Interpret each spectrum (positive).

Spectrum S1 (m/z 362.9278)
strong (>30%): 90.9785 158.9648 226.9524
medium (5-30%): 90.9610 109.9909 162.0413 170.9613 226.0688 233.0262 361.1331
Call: Likely inorganic or metal-containing ion. Estimated probability 0.80. RT = 10.2 min

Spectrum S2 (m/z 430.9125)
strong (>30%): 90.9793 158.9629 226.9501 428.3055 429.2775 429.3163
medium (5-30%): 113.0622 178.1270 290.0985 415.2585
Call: Likely inorganic or metal-containing ion. A better scan would help confirm this. Estimated probability 0.78. RT = 10.2 min

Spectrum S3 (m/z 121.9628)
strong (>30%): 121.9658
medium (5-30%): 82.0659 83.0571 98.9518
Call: Likely inorganic or metal-containing ion. A better scan would help confirm this. Estimated probability 0.76. RT = 10.2 min

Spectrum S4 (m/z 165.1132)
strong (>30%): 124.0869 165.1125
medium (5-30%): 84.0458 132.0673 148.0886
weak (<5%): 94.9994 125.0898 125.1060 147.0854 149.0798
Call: Composition C8H13N4+; not identified further. A better scan would help confirm this. Estimated probability 0.94. RT = 10.3 min

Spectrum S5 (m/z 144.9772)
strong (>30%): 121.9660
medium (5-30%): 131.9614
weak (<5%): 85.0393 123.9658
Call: Likely inorganic or metal-containing ion. Estimated probability 0.80. RT = 10.3 min

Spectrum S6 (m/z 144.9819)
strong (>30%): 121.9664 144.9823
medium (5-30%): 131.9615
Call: Likely inorganic or metal-containing ion. Estimated probability 0.80. RT = 10.3 min

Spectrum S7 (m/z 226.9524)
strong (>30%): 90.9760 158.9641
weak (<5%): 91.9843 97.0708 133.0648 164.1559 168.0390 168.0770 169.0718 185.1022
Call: Probably not a sample metabolite as such: salt cluster ion, C3H3O6Na4+. Estimated probability 0.97. RT = 10.3 min

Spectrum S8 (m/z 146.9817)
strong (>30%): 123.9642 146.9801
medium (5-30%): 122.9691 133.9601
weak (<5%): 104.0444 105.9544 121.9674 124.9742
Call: Likely inorganic or metal-containing ion. Estimated probability 0.80. RT = 10.4 min

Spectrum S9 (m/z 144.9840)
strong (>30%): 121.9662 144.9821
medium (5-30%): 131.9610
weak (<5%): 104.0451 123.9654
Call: Likely inorganic or metal-containing ion. Estimated probability 0.80. RT = 10.4 min

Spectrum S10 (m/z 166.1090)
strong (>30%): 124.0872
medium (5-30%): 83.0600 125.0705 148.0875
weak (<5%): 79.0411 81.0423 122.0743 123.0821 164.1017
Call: C7H12N5+; most likely C7H11N5 as [M+H]+. No structure assigned. A better scan would help confirm this. Estimated probability 0.77. RT = 10.4 min.
Ranked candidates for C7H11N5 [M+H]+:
  2-(4,6-dimethylpyrimidin-2-yl)guanidine, Cc1cc(C)nc(N=C(N)N)n1 15%
  2-(2,6-dimethylpyrimidin-4-yl)guanidine, Cc1cc(N=C(N)N)nc(C)n1 6%
  none of these 79%

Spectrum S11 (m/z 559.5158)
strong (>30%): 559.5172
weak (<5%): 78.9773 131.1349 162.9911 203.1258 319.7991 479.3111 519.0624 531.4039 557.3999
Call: Best ion formula, uncertain: C34H68N2NaO2+. This ion alone may not settle the call. RT = 10.5 min

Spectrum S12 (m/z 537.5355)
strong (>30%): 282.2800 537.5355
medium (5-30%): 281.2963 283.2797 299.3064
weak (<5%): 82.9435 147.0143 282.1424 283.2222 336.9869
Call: C34H69N2O2+; most likely C34H68N2O2 as [M+H]+. No structure assigned. A better scan would help confirm this. Estimated probability 0.79. RT = 10.5 min.
Ranked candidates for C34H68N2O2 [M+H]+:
  N-[2-(hexadecanoylamino)ethyl]hexadecanamide, CCCCCCCCCCCCCCCC(=O)NCCNC(=O)CCCCCCCCCCCCCCC 24%
  2-hexyl-N-[2-(2-hexyldecanoylamino)ethyl]decanamide, CCCCCCCCC(CCCCCC)C(=O)NCCNC(=O)C(CCCCCC)CCCCCCCC 4%
  none of these 72%

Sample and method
Species: Homo sapiens
Instrument: maXis impact HD
Preparation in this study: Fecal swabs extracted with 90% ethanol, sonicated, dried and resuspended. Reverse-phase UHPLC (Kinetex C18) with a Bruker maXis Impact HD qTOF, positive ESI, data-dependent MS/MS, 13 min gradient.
Material: stool (fecal swab)
Extract: 90% ethanol-water
Method: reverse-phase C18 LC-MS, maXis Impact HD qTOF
Study: American Gut Phase 1 - Metabolomics
MassIVE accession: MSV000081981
